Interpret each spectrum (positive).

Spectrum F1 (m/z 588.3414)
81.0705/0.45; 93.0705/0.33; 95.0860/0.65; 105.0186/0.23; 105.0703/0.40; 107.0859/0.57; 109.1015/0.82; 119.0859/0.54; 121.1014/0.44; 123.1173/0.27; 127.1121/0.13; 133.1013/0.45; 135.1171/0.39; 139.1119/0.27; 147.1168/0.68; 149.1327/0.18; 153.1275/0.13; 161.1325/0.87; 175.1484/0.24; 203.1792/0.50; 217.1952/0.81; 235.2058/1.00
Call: Low-mass fragments fit 161.1325 C12H17+, 153.1275 C10H17O+, 149.1327 C11H17+, 147.1168 C11H15+, 139.1119 C9H15O+, 135.1171 C10H15+, 133.1013 C10H13+, 127.1121 C8H15O+, 123.1173 C9H15+, 121.1014 C9H13+, 119.0859 C9H11+, 109.1015 C8H13+, 107.0859 C8H11+, 105.0703 C8H9+, 105.0186 C3H5O4+, 95.0860 C7H11+, 93.0705 C7H9+, 81.0705 C6H9+. Eluted at 4.7 min.

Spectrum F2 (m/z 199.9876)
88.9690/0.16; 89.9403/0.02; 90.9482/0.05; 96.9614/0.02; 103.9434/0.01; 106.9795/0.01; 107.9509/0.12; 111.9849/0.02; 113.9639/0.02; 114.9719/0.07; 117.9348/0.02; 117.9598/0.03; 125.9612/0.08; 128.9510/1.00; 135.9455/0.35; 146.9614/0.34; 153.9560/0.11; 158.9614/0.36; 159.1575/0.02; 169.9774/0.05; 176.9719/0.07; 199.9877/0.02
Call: Likely inorganic or metal-containing ion. (p = 0.80). Eluted at 4.8 min.

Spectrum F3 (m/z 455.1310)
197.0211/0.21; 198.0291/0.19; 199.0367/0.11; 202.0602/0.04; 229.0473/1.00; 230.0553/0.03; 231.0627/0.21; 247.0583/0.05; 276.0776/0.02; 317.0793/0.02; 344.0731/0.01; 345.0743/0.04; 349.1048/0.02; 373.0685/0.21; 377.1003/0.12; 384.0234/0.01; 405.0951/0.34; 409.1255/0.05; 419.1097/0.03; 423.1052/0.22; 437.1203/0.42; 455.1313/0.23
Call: Best ion formula, uncertain: C22H24NaO9+. (p = 0.66). Eluted at 4.8 min.
Assigned peaks: 455.1313: C22H24NaO9+ (precursor); 437.1203: C22H22NaO8+ (loss of H2O); 423.1052: C21H20NaO8+ (loss of CH4O); 409.1255: C21H22NaO7+ (loss of CH2O2); 377.1003: C20H18NaO6+ (loss of C2H6O3); 247.0583: C11H12NaO5+; 231.0627: C11H12NaO4+; 229.0473: C11H10NaO4+; 199.0367: C10H8NaO3+; 198.0291: C10H7NaO3+•; 197.0211: C10H6NaO3+

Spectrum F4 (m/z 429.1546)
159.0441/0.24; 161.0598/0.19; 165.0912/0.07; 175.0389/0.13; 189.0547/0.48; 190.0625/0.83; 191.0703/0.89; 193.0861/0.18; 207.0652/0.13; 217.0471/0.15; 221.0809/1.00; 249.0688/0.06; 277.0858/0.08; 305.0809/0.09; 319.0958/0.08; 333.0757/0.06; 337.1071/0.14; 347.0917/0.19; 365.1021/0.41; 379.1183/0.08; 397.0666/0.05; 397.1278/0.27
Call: Ion C23H25O8+, likely [M+H]+ of C23H24O8; structure open. (p = 0.87). Eluted at 4.7 min.
Assigned peaks: 379.1183: C22H19O6+ (loss of CH6O2); 365.1021: C21H17O6+ (loss of C2H8O2); 347.0917: C21H15O5+ (loss of C2H10O3); 337.1071: C20H17O5+ (loss of C3H8O3); 333.0757: C20H13O5+ (loss of C3H12O3); 277.0858: C18H13O3+; 221.0809: C12H13O4+; 207.0652: C11H11O4+; 193.0861: C11H13O3+; 191.0703: C11H11O3+; 190.0625: C11H10O3+•; 189.0547: C11H9O3+; 175.0389: C10H7O3+; 165.0912: C10H13O2+; 161.0598: C10H9O2+; 159.0441: C10H7O2+
Candidates for C23H24O8 [M+H]+, with the chance of each: COC(=O)C=Cc1ccc(OCOc2ccc(C=CC(=O)OC)cc2OC)c(OC)c1, p=18%; COC(=O)C=Cc1cc(OC)c2c(c1)C(C(=O)OC)C(c1ccc(OC)c(OC)c1)O2, p=7%; something else, p=75%

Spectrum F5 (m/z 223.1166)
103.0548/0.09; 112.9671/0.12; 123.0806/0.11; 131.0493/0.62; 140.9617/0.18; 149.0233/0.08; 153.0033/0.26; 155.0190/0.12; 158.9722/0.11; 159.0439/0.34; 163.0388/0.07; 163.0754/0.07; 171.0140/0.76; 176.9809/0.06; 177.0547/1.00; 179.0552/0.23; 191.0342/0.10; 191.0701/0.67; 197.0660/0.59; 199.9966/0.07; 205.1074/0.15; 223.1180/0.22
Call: Neutral losses: H2O to 205.1074. Low-mass fragments fit 123.0806 C8H11O+, 103.0548 C8H7+. Eluted at 4.9 min.

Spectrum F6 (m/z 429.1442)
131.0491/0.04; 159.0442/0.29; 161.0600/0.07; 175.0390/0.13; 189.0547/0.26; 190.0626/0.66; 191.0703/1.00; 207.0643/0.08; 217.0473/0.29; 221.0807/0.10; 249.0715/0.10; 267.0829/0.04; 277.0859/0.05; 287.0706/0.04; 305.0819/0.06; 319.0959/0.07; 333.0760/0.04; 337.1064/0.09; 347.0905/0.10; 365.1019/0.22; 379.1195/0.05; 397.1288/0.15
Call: No confident match or formula. Eluted at 4.6 min.

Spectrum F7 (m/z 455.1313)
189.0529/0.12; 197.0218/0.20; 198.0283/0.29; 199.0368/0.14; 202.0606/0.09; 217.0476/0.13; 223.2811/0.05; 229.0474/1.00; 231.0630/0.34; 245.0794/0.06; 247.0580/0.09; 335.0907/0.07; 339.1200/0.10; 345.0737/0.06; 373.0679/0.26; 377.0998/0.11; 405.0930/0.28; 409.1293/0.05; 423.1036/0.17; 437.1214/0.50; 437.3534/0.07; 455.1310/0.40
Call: Best ion formula, uncertain: C22H24NaO9+. (p = 0.66). Eluted at 5.0 min.
Assigned peaks: 455.1310: C22H24NaO9+ (precursor); 437.1214: C22H22NaO8+ (loss of H2O); 377.0998: C20H18NaO6+ (loss of C2H6O3); 335.0907: C18H16NaO5+; 247.0580: C11H12NaO5+; 245.0794: C12H14NaO4+; 231.0630: C11H12NaO4+; 229.0474: C11H10NaO4+; 217.0476: C10H10NaO4+; 199.0368: C10H8NaO3+; 198.0283: C10H7NaO3+•; 197.0218: C10H6NaO3+; 189.0529: C9H10NaO3+

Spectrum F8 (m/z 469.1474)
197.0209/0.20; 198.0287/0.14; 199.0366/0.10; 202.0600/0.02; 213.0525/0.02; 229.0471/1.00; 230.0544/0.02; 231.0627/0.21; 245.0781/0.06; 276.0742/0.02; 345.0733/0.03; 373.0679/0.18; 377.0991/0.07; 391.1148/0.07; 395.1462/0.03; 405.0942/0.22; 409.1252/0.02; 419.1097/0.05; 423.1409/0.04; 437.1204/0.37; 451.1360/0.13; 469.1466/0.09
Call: Unknown. Eluted at 4.9 min.

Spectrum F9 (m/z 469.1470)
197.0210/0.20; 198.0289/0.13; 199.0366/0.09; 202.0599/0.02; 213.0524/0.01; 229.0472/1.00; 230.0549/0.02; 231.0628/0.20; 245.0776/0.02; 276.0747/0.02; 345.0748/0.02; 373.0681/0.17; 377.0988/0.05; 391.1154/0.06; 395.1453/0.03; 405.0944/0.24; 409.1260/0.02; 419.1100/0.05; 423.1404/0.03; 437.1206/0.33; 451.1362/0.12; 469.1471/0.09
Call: Best ion formula, uncertain: C23H26NaO9+. Possibly formed in the source. (p = 0.75). Eluted at 4.8 min.
Assigned peaks: 469.1471: C23H26NaO9+ (precursor); 451.1362: C23H24NaO8+ (loss of H2O); 437.1206: C22H22NaO8+ (loss of CH4O); 391.1154: C21H20NaO6+ (loss of C2H6O3); 231.0628: C11H12NaO4+; 229.0472: C11H10NaO4+; 199.0366: C10H8NaO3+; 198.0289: C10H7NaO3+•; 197.0210: C10H6NaO3+

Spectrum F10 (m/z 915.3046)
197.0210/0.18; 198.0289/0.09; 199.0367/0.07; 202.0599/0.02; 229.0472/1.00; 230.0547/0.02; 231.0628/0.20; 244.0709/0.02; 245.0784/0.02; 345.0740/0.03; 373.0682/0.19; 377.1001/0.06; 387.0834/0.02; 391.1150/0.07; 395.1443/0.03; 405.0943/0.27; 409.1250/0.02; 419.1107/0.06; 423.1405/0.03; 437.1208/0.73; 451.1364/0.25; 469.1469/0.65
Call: Best ion formula, uncertain: C46H52NaO18+. (p = 0.80). Eluted at 4.8 min.
Assigned peaks: 469.1469: C23H26NaO9+; 451.1364: C23H24NaO8+; 437.1208: C22H22NaO8+; 419.1107: C22H20NaO7+; 405.0943: C21H18NaO7+; 391.1150: C21H20NaO6+; 377.1001: C20H18NaO6+; 373.0682: C20H14NaO6+; 231.0628: C11H12NaO4+; 229.0472: C11H10NaO4+; 199.0367: C10H8NaO3+; 197.0210: C10H6NaO3+

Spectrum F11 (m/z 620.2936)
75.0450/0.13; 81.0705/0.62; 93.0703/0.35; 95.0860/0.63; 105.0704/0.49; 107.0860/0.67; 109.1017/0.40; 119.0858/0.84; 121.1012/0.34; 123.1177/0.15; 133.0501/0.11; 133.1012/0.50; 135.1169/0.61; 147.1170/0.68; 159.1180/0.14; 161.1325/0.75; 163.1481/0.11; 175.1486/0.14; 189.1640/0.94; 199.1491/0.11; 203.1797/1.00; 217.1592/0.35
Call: Ion C28H46NO14+, likely [M+NH4]+ of C28H42O14; structure open. (p = 0.85). Eluted at 4.6 min.
Assigned peaks: 217.1592: C15H21O+; 203.1797: C15H23+; 199.1491: C15H19+; 189.1640: C14H21+; 175.1486: C13H19+; 163.1481: C12H19+; 161.1325: C12H17+; 159.1180: C12H15+; 147.1170: C11H15+; 135.1169: C10H15+; 133.1012: C10H13+; 133.0501: C5H9O4+; 123.1177: C9H15+; 121.1012: C9H13+; 119.0858: C9H11+; 109.1017: C8H13+; 107.0860: C8H11+; 105.0704: C8H9+; 95.0860: C7H11+; 93.0703: C7H9+; 81.0705: C6H9+; 75.0450: C3H7O2+

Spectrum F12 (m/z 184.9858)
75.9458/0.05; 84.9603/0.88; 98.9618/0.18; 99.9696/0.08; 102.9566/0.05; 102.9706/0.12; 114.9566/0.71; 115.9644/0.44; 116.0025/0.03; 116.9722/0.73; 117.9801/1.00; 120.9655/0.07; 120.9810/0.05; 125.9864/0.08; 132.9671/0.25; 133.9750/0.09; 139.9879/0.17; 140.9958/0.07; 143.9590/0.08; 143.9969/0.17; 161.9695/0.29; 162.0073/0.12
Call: Likely inorganic or metal-containing ion. (p = 0.80). Eluted at 4.9 min.

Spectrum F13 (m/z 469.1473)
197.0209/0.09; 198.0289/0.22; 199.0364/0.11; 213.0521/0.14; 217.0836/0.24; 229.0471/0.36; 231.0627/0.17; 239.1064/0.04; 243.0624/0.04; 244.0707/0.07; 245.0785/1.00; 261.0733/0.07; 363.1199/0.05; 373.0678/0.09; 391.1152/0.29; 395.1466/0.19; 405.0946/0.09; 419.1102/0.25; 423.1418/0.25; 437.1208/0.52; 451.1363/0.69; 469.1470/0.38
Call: Best ion formula, uncertain: C23H26NaO9+. Another ion of the same compound would help confirm this. (p = 0.83). Eluted at 4.7 min.
Assigned peaks: 469.1470: C23H26NaO9+ (precursor); 451.1363: C23H24NaO8+ (loss of H2O); 437.1208: C22H22NaO8+ (loss of CH4O); 423.1418: C22H24NaO7+ (loss of CH2O2); 395.1466: C21H24NaO6+ (loss of C2H2O3); 391.1152: C21H20NaO6+ (loss of C2H6O3); 261.0733: C12H14NaO5+; 245.0785: C12H14NaO4+; 231.0627: C11H12NaO4+; 229.0471: C11H10NaO4+; 217.0836: C11H14NaO3+; 213.0521: C11H10NaO3+; 199.0364: C10H8NaO3+; 198.0289: C10H7NaO3+•; 197.0209: C10H6NaO3+

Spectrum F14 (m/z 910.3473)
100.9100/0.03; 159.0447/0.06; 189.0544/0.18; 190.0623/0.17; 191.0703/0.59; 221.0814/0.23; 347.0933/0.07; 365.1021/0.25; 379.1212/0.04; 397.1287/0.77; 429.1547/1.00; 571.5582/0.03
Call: Best ion formula, uncertain: C46H56NO18+. Another ion of the same compound would help confirm this. (p = 0.78). Eluted at 4.8 min.
Assigned peaks: 429.1547: C23H25O8+; 397.1287: C22H21O7+; 365.1021: C21H17O6+; 347.0933: C21H15O5+; 221.0814: C12H13O4+; 191.0703: C11H11O3+; 190.0623: C11H10O3+•; 189.0544: C11H9O3+; 159.0447: C10H7O2+

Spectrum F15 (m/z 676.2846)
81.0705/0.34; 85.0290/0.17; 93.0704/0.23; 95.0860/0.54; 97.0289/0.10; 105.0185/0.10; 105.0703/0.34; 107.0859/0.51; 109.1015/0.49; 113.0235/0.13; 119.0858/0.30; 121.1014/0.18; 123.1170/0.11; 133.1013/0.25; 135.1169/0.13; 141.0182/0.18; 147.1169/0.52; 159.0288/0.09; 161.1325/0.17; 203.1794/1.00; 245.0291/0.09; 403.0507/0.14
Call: Ion C30H46NO16+, likely [M+NH4]+ of C30H42O16; structure open. (p = 0.83). Eluted at 4.9 min.
Assigned peaks: 403.0507: C15H15O13+; 245.0291: C9H9O8+; 203.1794: C15H23+; 161.1325: C12H17+; 159.0288: C6H7O5+; 147.1169: C11H15+; 141.0182: C6H5O4+; 135.1169: C10H15+; 133.1013: C10H13+; 123.1170: C9H15+; 121.1014: C9H13+; 119.0858: C9H11+; 113.0235: C5H5O3+; 109.1015: C8H13+; 107.0859: C8H11+; 105.0703: C8H9+; 105.0185: C3H5O4+; 97.0289: C5H5O2+; 95.0860: C7H11+; 93.0704: C7H9+; 85.0290: C4H5O2+; 81.0705: C6H9+

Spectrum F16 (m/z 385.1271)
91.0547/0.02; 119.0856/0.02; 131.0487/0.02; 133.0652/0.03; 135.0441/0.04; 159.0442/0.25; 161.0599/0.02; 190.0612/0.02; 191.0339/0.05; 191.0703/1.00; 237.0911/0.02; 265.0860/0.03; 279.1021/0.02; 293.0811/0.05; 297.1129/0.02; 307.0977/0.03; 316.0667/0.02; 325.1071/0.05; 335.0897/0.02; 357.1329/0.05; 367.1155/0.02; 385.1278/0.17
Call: Best ion formula, uncertain: C21H21O7+. A better scan would help confirm this. (p = 0.71). Eluted at 4.9 min.
Assigned peaks: 385.1278: C21H21O7+ (precursor); 357.1329: C20H21O6+ (loss of CO); 325.1071: C19H17O5+ (loss of C2H4O2); 293.0811: C18H13O4+ (loss of C3H8O3); 191.0703: C11H11O3+; 191.0339: C10H7O4+; 159.0442: C10H7O2+

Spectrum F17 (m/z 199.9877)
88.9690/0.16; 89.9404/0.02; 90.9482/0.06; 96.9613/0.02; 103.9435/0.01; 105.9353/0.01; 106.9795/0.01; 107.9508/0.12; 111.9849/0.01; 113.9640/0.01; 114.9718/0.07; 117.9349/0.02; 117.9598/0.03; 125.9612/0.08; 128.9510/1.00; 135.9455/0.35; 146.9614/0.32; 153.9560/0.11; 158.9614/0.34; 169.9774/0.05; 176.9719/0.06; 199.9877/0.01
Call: Likely inorganic or metal-containing ion. (p = 0.80). Eluted at 4.7 min.

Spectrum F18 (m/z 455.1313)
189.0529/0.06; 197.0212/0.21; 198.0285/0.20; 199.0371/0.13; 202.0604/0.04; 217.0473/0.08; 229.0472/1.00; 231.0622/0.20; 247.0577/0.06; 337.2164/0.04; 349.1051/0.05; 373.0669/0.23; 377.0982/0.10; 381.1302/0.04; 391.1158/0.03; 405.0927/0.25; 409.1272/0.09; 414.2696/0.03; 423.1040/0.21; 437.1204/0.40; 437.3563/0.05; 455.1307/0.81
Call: Best ion formula, uncertain: C22H24NaO9+. (p = 0.66). Eluted at 4.9 min.
Assigned peaks: 455.1307: C22H24NaO9+ (precursor); 437.1204: C22H22NaO8+ (loss of H2O); 409.1272: C21H22NaO7+ (loss of CH2O2); 349.1051: C19H18NaO5+; 247.0577: C11H12NaO5+; 229.0472: C11H10NaO4+; 217.0473: C10H10NaO4+; 199.0371: C10H8NaO3+; 198.0285: C10H7NaO3+•; 197.0212: C10H6NaO3+; 189.0529: C9H10NaO3+

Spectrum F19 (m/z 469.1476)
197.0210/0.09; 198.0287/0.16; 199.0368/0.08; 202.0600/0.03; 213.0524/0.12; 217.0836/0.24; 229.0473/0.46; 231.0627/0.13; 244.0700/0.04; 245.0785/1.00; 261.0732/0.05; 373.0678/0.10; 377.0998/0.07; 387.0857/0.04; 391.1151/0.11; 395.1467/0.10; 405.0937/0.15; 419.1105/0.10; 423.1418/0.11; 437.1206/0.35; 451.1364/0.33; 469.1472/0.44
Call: Ranked ion formulas (unconfirmed): C23H26NaO9+ 0.44. Eluted at 4.6 min.

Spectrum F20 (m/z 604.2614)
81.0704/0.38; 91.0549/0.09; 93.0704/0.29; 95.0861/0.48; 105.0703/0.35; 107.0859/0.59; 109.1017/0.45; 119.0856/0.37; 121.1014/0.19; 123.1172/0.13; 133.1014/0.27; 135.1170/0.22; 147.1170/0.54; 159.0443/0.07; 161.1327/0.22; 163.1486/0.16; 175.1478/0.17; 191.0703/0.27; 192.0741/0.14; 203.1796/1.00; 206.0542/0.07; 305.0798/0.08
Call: Ion C27H42NO14+, likely [M+NH4]+ of C27H38O14; structure open. (p = 0.77). Eluted at 4.7 min.
Assigned peaks: 203.1796: C15H23+; 191.0703: C11H11O3+; 175.1478: C13H19+; 163.1486: C12H19+; 161.1327: C12H17+; 159.0443: C10H7O2+; 147.1170: C11H15+; 135.1170: C10H15+; 133.1014: C10H13+; 123.1172: C9H15+; 121.1014: C9H13+; 119.0856: C9H11+; 109.1017: C8H13+; 107.0859: C8H11+; 105.0703: C8H9+; 95.0861: C7H11+; 93.0704: C7H9+; 91.0549: C7H7+; 81.0704: C6H9+

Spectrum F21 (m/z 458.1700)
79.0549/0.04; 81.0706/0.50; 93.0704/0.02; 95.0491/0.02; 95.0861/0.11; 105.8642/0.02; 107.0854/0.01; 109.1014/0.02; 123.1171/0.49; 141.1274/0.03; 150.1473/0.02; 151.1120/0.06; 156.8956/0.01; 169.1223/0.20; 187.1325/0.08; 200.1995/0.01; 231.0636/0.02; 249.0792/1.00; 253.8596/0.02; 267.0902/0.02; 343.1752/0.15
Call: Low-mass fragments fit 169.1223 C10H17O2+, 151.1120 C10H15O+, 123.1171 C9H15+, 95.0861 C7H11+, 81.0706 C6H9+. Eluted at 5.0 min.

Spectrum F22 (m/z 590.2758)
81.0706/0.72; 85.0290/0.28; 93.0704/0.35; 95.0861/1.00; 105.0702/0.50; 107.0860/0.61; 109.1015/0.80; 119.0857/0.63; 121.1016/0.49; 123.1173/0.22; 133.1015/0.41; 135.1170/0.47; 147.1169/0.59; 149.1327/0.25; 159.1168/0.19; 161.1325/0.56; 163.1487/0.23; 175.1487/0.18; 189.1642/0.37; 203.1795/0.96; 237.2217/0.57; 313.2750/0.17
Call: Ranked ion formulas (unconfirmed): C34H40NO8+ 0.30. Low-mass fragments fit 163.1487 C12H19+, 161.1325 C12H17+, 159.1168 C12H15+, 149.1327 C11H17+, 147.1169 C11H15+, 135.1170 C10H15+, 133.1015 C10H13+, 123.1173 C9H15+, 121.1016 C9H13+, 119.0857 C9H11+, 109.1015 C8H13+, 107.0860 C8H11+, 105.0702 C8H9+, 95.0861 C7H11+, 93.0704 C7H9+, 85.0290 C4H5O2+, 81.0706 C6H9+. Eluted at 4.7 min.

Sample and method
Organism: Stachytarpheta cayennensis
MS platform: Q Exactive
Run details: material: plant; extract: methanol-water (4:1); latitude and longitude as deposited: 21.64 N, 158.06 W; method: C18 reverse phase, positive mode, Q Exactive
Study: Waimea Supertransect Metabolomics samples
Tags: Hawaii, Waimea Supertransect, water (DOM), soil/sediment, insects, plant
Repository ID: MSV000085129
